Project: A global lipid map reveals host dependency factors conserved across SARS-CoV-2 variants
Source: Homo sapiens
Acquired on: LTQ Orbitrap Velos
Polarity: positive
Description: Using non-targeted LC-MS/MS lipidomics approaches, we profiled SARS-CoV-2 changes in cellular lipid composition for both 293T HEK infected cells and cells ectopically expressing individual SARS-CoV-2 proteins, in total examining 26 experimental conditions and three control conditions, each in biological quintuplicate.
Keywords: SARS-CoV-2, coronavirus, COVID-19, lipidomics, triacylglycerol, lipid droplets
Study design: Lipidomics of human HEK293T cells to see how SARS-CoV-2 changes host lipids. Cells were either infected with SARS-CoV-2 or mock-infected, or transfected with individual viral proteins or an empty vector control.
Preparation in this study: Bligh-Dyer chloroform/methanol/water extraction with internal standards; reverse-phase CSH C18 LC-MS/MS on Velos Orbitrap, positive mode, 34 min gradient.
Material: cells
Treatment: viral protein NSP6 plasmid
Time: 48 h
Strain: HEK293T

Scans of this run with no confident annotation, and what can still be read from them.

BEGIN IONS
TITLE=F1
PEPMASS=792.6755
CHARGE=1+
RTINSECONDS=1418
264.270 100 C18H34N+
282.281 14 C18H36NO+
252.270 14 C17H34N+
265.274 11
614.627 4
612.612 2
630.623 2
266.286 1
283.284 1
253.274 1
600.612 1
615.631 1
END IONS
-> Likely the lipid HexCer 42:2;O2 (C48H91NO8, [M+H-H2O]+). Estimated probability 0.81.

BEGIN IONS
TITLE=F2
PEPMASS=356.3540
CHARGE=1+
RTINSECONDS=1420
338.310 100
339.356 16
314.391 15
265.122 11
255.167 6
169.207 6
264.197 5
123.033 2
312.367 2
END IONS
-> Ion formula C22H46NO2+; adduct and structure open. This scan alone may not settle the call. Some main peaks are unassigned, so the spectrum may be mixed.

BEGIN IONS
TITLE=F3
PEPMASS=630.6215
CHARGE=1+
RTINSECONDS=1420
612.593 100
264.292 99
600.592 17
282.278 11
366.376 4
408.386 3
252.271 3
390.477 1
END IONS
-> Ion formula C42H80NO2+; adduct and structure open. This scan alone may not settle the call. Some main peaks are unassigned, so the spectrum may be mixed.

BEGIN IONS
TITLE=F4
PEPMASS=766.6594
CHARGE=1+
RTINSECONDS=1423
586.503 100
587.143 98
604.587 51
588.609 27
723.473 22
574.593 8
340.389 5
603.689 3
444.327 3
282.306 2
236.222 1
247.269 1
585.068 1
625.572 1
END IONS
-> Ion formula C46H88NO7+; adduct and structure open. This scan alone may not settle the call.

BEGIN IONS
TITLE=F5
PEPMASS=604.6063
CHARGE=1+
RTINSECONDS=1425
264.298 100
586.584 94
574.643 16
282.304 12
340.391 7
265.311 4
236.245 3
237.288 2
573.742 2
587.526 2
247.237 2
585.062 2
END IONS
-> Tentative composition C40H78NO2+. This scan alone may not settle the call. Some main peaks are unassigned, so the spectrum may be mixed.

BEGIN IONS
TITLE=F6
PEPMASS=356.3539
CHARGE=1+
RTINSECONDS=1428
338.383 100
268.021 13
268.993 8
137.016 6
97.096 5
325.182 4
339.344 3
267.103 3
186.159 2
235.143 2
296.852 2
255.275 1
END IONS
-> Ion formula C22H46NO2+; adduct and structure open. Some main peaks are unassigned, so the spectrum may be mixed.

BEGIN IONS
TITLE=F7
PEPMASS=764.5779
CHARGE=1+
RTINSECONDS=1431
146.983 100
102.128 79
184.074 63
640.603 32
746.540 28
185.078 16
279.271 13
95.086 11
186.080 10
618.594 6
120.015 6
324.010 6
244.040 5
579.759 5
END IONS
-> Fragments with one fitting formula: 102.128 C6H16N+, 95.086 C7H11+. No formula scored well. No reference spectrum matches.

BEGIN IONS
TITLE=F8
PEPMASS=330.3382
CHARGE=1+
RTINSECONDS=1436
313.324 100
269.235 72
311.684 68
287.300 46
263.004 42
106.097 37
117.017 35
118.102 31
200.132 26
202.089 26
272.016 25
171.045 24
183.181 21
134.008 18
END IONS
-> Tentative composition C20H44NO2+. Some main peaks are unassigned, so the spectrum may be mixed.

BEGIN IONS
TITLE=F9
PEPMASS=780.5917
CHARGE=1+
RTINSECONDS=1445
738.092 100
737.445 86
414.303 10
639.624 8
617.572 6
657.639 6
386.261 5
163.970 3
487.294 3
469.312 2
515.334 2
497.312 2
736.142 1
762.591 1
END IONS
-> Tentative composition C43H84NNaO7P+. Another ion of the same compound would help confirm this. Some main peaks are unassigned, so the spectrum may be mixed.

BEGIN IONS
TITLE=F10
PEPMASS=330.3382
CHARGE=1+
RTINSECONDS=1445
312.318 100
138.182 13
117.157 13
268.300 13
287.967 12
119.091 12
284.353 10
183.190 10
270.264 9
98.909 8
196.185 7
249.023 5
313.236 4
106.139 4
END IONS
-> Tentative composition C20H44NO2+. Some main peaks are unassigned, so the spectrum may be mixed.

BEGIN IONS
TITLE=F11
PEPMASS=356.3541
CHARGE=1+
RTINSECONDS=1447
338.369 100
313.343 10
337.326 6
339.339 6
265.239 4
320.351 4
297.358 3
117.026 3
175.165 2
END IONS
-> Ion formula C22H46NO2+; adduct and structure open. Some main peaks are unassigned, so the spectrum may be mixed.

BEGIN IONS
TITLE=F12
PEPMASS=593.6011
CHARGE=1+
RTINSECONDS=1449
310.312 100 C20H40NO+
327.339 54 C20H43N2O+
309.328 28 C20H41N2+
593.602 3 C38H77N2O2+ precursor
310.375 1
338.344 1
END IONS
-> [M+H]+ of C38H76N2O2; probably CCCCCCCCCCCCCCCCCC(=O)NCCNC(=O)CCCCCCCCCCCCCCCCC or a near isomer. Likely class: Fatty Acyls. Estimated probability 0.75.
Possible structures for C38H76N2O2 [M+H]+ (probability): CCCCCCCCCCCCCCCCCC(=O)NCCNC(=O)CCCCCCCCCCCCCCCCC: 75%; not listed: 25%

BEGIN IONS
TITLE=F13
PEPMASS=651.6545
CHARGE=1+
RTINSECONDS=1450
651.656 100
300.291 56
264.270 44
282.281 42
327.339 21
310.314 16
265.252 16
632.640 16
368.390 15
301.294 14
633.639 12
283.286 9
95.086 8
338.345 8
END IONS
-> Fragments with one fitting formula: 95.086 C7H11+. Ranked ion formulas (unconfirmed): C40H83N4O2+ 0.21. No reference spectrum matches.

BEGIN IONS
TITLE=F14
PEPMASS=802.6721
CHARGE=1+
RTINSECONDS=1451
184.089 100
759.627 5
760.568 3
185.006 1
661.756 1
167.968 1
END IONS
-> Likely formula C46H92NO7P ([M+H]+, ion C46H93NO7P+). Likely class: Glycerophospholipids. This scan alone may not settle the call. Estimated probability 0.82.

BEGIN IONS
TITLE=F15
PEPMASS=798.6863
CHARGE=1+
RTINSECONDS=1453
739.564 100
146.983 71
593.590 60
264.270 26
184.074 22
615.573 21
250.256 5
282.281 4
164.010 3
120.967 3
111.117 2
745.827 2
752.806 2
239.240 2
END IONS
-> Tentative composition C47H92NO8+. This scan alone may not settle the call.
